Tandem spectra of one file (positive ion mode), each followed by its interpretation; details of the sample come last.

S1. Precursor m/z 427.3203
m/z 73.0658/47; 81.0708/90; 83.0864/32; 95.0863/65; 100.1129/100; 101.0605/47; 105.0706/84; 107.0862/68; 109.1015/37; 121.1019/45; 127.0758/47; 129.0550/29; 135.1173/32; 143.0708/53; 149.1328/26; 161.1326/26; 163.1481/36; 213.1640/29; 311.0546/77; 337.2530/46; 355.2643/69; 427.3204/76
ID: Small ions: 163.1481 C12H19+, 161.1326 C12H17+, 149.1328 C11H17+, 135.1173 C10H15+, 129.0550 C6H9O3+, 127.0758 C7H11O2+, 121.1019 C9H13+, 109.1015 C8H13+, 107.0862 C8H11+, 105.0706 C8H9+, 101.0605 C5H9O2+, 100.1129 C6H14N+, 95.0863 C7H11+, 83.0864 C6H11+, 81.0708 C6H9+. No formula scored well. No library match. tR 13.5 min.

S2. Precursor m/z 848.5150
m/z 59.0502/10 = C3H7O+; 87.0448/11 = C4H7O2+; 89.0606/73; 105.0705/100 = C8H9+; 106.0738/9; 117.0917/6 = C6H13O2+; 121.0652/11 = C8H9O+; 131.0862/14 = C10H11+; 133.0866/37; 135.0809/11 = C9H11O+; 147.0806/13 = C10H11O+; 177.1123/8; 186.2221/12 = C12H28N+; 225.1273/27 = C16H17O+; 226.1313/7
ID: Likely formula C46H70O13 ([M+NH4]+, ion C46H74NO13+). tR 13.6 min.
Structure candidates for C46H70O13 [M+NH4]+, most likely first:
  CC(OCCOCCOCCOCCOCCOCCOCCOCCOCCOCCOCCOCCOc1ccc(C(C)c2ccccc2)cc1)c1ccccc1 (in silico), p=0.11
  something else, p=0.89

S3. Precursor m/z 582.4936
m/z 57.0710/34 = C4H9+; 59.0502/12 = C3H7O+; 71.0866/46 = C5H11+; 73.0657/15 = C4H9O+; 83.0866/12 = C6H11+; 85.1020/32 = C6H13+; 87.0448/12 = C4H7O2+; 89.0605/100; 100.1126/10; 105.0707/12 = C8H9+; 121.0653/9 = C8H9O+; 133.0863/10; 135.0808/51 = C9H11O+; 173.0963/23 = C12H13O+; 177.1124/10; 209.1170/9 = C12H17O3+; 227.0834/99; 228.0867/13; 229.0807/25; 337.2533/22; 355.2635/14; 363.3031/8
ID: [M+NH4]+ of C31H64O8; a weak lead is CCCCCCCCCCCCCCCCCOCCOCCOCCOCCOCCOCCOCCO or something close to it. tR 13.6 min.
Structure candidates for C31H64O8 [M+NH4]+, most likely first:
  CCCCCCCCCCCCCCCCCOCCOCCOCCOCCOCCOCCOCCO, p=0.24
  CCCCCCCCCCCCCCCOCC(C)OCC(C)OCCOCCOCCOCCOCCO, p=0.04
  CCCCCCCCCCCCCCOCC(C)OCC(C)OCC(C)OCCOCCOCCOCCO, p=0.04
  something else, p=0.68

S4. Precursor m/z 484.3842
m/z 57.0710/13 = C4H9+; 71.0865/24 = C5H11+; 73.0658/7 = C4H9O+; 85.1020/25 = C6H13+; 87.0450/6 = C4H7O2+; 89.0606/100 = C4H9O2+; 90.0638/4; 100.1128/9; 133.0864/44 = C6H13O3+; 177.1123/11 = C8H17O4+; 397.2714/47; 398.2745/13
ID: [M+NH4]+ of C24H50O8; a weak lead is CCCCCCCCCCOCCOCCOCCOCCOCCOCCOCCO or something close to it. Class: Organooxygen compounds. tR 13.7 min.
Structure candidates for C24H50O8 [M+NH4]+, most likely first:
  CCCCCCCCCCOCCOCCOCCOCCOCCOCCOCCO, p=0.41
  something else, p=0.59

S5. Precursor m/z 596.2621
m/z 73.0658/13 = C4H9O+; 74.0974/6; 87.0447/7 = C4H7O2+; 100.1129/7; 115.0759/17 = C6H11O2+; 117.0550/18 = C5H9O3+; 135.0211/9 = C5H8ClO2+; 135.0807/28 = C9H11O+; 143.0706/50; 171.1015/5 = C9H15O3+; 173.0963/38 = C12H13O+; 227.0833/100 = C12H16ClO2+; 228.0861/12; 229.0802/20; 337.2512/6; 355.2627/51; 356.2660/25; 357.2746/11; 359.1407/12 = C21H24ClO3+; 437.3041/5; 455.3160/20 = C29H43O4+; 456.3175/6
ID: Tentative composition C30H43ClNO9+. Class: Benzene and substituted derivatives. tR 13.7 min.

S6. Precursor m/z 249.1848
m/z 57.0710/6 = C4H9+; 95.0863/2 = C7H11+; 105.0341/6 = C7H5O+ benzoyl; 105.0706/4 = C8H9+; 107.0858/3 = C8H11+; 121.0289/6 = C7H5O2+; 131.0707/2; 137.0600/3 = C8H9O2+; 193.1227/49 = C12H17O2+ loss of C4H8; 194.1260/8; 249.1849/100 = precursor
ID: [M+H]+ of C16H24O2, probably 3',5'-Bis(tert-butyl)-4'-hydroxyacetophenone, CC(=O)c1cc(C(C)(C)C)c(O)c(C(C)(C)C)c1. tR 13.7 min.
Structure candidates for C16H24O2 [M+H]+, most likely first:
  3',5'-Bis(tert-butyl)-4'-hydroxyacetophenone, CC(=O)c1cc(C(C)(C)C)c(O)c(C(C)(C)C)c1, p=0.78
  1-(3,5-dibutyl-4-hydroxyphenyl)ethanone, CCCCc1cc(C(C)=O)cc(CCCC)c1O, p=0.04
  something else, p=0.18

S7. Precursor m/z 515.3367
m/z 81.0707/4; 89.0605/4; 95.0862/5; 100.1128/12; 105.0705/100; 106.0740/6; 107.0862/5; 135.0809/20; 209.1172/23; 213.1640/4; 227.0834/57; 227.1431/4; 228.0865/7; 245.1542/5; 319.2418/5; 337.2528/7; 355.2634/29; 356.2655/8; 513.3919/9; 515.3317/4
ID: Small ions: 135.0809 C9H11O+, 105.0705 C8H9+, 100.1128 C6H14N+. No formula scored well. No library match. tR 13.6 min.

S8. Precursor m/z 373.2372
m/z 57.0710/100 = C4H9+; 73.0293/7 = C3H5O2+; 81.0710/7 = C6H9+; 83.0864/6 = C6H11+; 89.0606/8; 95.0866/9 = C7H11+; 97.1019/6 = C7H13+; 105.0705/20 = C8H9+; 107.0863/6 = C8H11+; 109.1018/6 = C8H13+; 119.0860/25 = C9H11+; 121.1016/10 = C9H13+; 137.0603/18 = C8H9O2+; 143.0705/5; 183.0657/30 = C9H11O4+; 201.0916/7 = C13H13O2+; 245.1541/6 = C16H21O2+; 257.1539/7 = C17H21O2+; 261.1122/19 = C15H17O4+; 283.2625/7; 355.2636/39; 356.2679/13
ID: Tentative composition C23H33O4+. Another ion of the same compound would help confirm this. tR 13.7 min.

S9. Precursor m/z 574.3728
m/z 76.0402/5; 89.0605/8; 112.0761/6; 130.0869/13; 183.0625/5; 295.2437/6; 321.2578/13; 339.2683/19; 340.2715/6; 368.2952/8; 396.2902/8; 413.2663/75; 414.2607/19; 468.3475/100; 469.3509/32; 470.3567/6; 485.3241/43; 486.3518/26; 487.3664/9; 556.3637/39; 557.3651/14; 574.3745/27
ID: Tentative composition C33H52NO7+. tR 13.5 min.

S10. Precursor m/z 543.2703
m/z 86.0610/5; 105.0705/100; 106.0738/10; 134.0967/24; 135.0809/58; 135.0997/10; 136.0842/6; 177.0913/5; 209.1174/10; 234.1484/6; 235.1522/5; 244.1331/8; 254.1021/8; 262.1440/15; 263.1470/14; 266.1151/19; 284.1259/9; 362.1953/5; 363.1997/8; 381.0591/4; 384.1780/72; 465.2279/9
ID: Small ions: 135.0809 C9H11O+, 134.0967 C9H12N+, 105.0705 C8H9+. No formula scored well. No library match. tR 13.7 min.

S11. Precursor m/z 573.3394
m/z 413.2662/19 = C24H38NaO4+; 414.2620/4; 468.3478/16 = C27H48O6+•; 485.3238/100 = C28H46NaO5+ loss of C3H4O3; 486.3248/30; 487.3278/4; 556.3636/7
ID: Likely formula C31H50O8 ([M+Na]+, ion C31H50NaO8+). Another ion of the same compound would help confirm this. tR 13.6 min.

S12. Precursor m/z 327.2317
m/z 81.0708/5 = C6H9+; 83.0863/5 = C6H11+; 89.0607/6; 95.0863/15 = C7H11+; 98.9849/16; 105.0706/4 = C8H9+; 107.0498/100 = C7H7O+; 107.0860/6 = C8H11+; 108.0530/8; 109.1017/14 = C8H13+; 121.1016/9 = C9H13+; 123.1173/4 = C9H15+; 135.1174/4 = C10H15+; 147.1170/9 = C11H15+; 149.1326/5 = C11H17+; 163.1480/6 = C12H19+; 203.1802/4 = C15H23+; 205.1953/8 = C15H25+; 209.0964/27; 221.1898/4 = C15H25O+
ID: Likely formula C22H30O2 ([M+H]+, ion C22H31O2+). tR 13.7 min.

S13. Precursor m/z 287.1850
m/z 55.0554/31 = C4H7+; 57.0710/24 = C4H9+; 69.0710/23 = C5H9+; 71.0865/25 = C5H11+; 73.0657/14 = C4H9O+; 83.0863/49 = C6H11+; 95.0860/14 = C7H11+; 97.1020/100 = C7H13+; 101.0604/24 = C5H9O2+; 105.0705/23 = C8H9+; 107.0861/14 = C8H11+; 109.1018/17 = C8H13+; 111.0810/35 = C7H11O+; 115.0391/12 = C5H7O3+; 125.0966/79 = C8H13O+; 129.0915/73 = C7H13O2+; 133.0652/62 = C9H9O+; 143.1069/49 = C8H15O2+; 149.1328/18 = C11H17+; 177.0914/26; 231.1222/34; 268.3000/19
ID: Likely formula C15H26O5 ([M+H]+, ion C15H27O5+). tR 13.6 min.

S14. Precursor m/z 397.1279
m/z 165.0547/100 = C9H9O3+; 166.0580/11; 205.0862/18 = C12H13O3+; 233.0808/46 = C13H13O4+; 234.0841/7
ID: Likely formula C22H20O7 ([M+H]+, ion C22H21O7+). tR 13.7 min.
Structure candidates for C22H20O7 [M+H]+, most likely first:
  CC=CC1=CC2=CC(=O)C(C)(OC(=O)c3c(C)cc(O)cc3OC)C(=O)C2=CO1, p=0.10
  something else, p=0.90

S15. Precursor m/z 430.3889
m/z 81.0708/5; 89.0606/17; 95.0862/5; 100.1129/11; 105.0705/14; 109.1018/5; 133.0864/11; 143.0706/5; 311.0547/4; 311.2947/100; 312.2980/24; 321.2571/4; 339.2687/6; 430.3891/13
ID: Small ions: 133.0864 C6H13O3+, 109.1018 C8H13+, 105.0705 C8H9+, 100.1129 C6H14N+, 95.0862 C7H11+, 89.0606 C4H9O2+. No formula scored well. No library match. tR 13.6 min.

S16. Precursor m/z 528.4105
m/z 57.0710/15 = C4H9+; 71.0866/25 = C5H11+; 73.0659/8 = C4H9O+; 85.1020/25 = C6H13+; 87.0449/5 = C4H7O2+; 89.0606/100 = C4H9O2+; 90.0643/4; 100.1130/7; 117.0915/6 = C6H13O2+; 133.0864/45 = C6H13O3+; 177.1125/10 = C8H17O4+; 389.3044/5; 413.2666/7; 421.0557/11
ID: [M+NH4]+ of C26H54O9; a weak lead is CCCCCCCCCCOCCOCCOCCOCCOCCOCCOCCOCCO or something close to it. tR 13.6 min.
Structure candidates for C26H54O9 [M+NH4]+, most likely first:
  CCCCCCCCCCOCCOCCOCCOCCOCCOCCOCCOCCO, p=0.69
  something else, p=0.31

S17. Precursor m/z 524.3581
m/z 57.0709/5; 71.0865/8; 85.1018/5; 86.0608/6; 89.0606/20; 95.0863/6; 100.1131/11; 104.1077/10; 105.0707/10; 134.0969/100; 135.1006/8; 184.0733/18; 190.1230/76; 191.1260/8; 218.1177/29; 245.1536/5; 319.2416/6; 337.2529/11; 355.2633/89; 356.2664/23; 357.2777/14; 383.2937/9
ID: Small ions: 134.0969 C9H12N+, 105.0707 C8H9+, 104.1077 C5H14NO+, 100.1131 C6H14N+, 95.0863 C7H11+, 89.0606 C4H9O2+, 86.0608 C4H8NO+, 85.1018 C6H13+. No formula scored well. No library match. tR 13.6 min.

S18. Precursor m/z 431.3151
m/z 81.0709/19 = C6H9+; 87.0450/15 = C4H7O2+; 89.0605/100; 95.0865/26 = C7H11+; 98.9848/23; 100.1128/47; 101.0604/20 = C5H9O2+; 105.0705/20 = C8H9+; 109.1019/29 = C8H13+; 115.0757/20 = C6H11O2+; 123.1176/16 = C9H15+; 133.0865/68; 135.1171/17 = C10H15+; 143.0709/21; 147.1173/16 = C11H15+; 161.1328/15 = C12H17+; 215.1788/16; 311.2951/71 = C20H39O2+; 312.2988/22; 321.2586/29 = C24H33+; 339.2686/48 = C24H35O+ loss of C3H8O3; 431.3145/25 = precursor
ID: Tentative composition C27H43O4+. tR 13.6 min.

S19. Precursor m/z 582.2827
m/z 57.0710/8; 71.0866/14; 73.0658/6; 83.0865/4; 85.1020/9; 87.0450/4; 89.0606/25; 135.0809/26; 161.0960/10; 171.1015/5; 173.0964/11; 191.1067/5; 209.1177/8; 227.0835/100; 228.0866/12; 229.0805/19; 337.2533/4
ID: Small ions: 135.0809 C9H11O+, 89.0606 C4H9O2+, 85.1020 C6H13+. Candidate ion formulas, none certain: C29H45NO9P+, score 0.19. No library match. tR 13.7 min.

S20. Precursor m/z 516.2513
m/z 95.0865/5 = C7H11+; 100.1127/9; 105.0706/100 = C8H9+; 106.0740/6; 135.0809/18 = C9H11O+; 143.0709/5; 209.1175/21 = C12H17O3+; 227.0833/50 = C12H16ClO2+; 228.0866/6; 229.0806/11; 245.1537/4 = C16H21O2+; 337.2520/7; 355.2633/22 = C24H35O2+; 356.2664/6
ID: Tentative composition C29H39ClNO5+. tR 13.6 min.

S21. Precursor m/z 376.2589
m/z 69.0709/8 = C5H9+; 71.0500/3 = C4H7O+; 71.0866/3 = C5H11+; 73.0658/7 = C4H9O+; 83.0863/2 = C6H11+; 95.0863/3 = C7H11+; 97.1018/2 = C7H13+; 101.0604/11 = C5H9O2+; 109.1019/3 = C8H13+; 115.0758/12 = C6H11O2+; 129.0551/3 = C6H9O3+; 143.0706/38; 143.1071/4 = C8H15O2+; 144.0742/3; 157.0861/6 = C8H13O3+; 171.1018/22 = C9H15O3+; 193.1954/2 = C14H25+; 211.2061/5 = C14H27O+; 243.1227/5; 293.1854/5; 302.1865/5 = C17H24N3O2+ loss of C4H10O; 376.2595/100 = precursor
ID: Likely formula C21H33N3O3 ([M+H]+, ion C21H34N3O3+). tR 13.6 min.
Structure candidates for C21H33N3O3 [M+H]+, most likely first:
  CC(C)(C)C(=O)Nc1cc(NC(=O)C(C)(C)C)cc(NC(=O)C(C)(C)C)c1, p=0.22
  something else, p=0.78

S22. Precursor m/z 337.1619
m/z 57.0711/8; 69.0708/7 = C5H9+; 73.0657/7 = C4H9O+; 81.0708/6 = C6H9+; 85.0656/20 = C5H9O+; 91.0551/24 = C7H7+; 95.0864/18 = C7H11+; 97.1020/24 = C7H13+; 101.0605/41 = C5H9O2+; 105.0706/100 = C8H9+; 106.0740/10; 107.0861/12 = C8H11+; 109.1018/18 = C8H13+; 121.1020/15 = C9H13+; 123.1175/8 = C9H15+; 135.1172/9 = C10H15+; 149.1328/29 = C11H17+; 185.1177/46 = C10H17O3+; 191.1072/18 = C12H15O2+; 205.1956/11; 256.2643/8; 337.1627/25 = precursor
ID: Likely formula C16H26O6 ([M+Na]+, ion C16H26NaO6+). Another ion of the same compound would help confirm this. tR 13.7 min.

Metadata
Source: Fusarium fujikuroi
Acquired on: Q Exactive
Material: culture extract
Treatment: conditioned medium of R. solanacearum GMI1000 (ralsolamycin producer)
Medium: high-nitrogen ICI medium (60 mM NH4NO3)
Title: Fusarium
MassIVE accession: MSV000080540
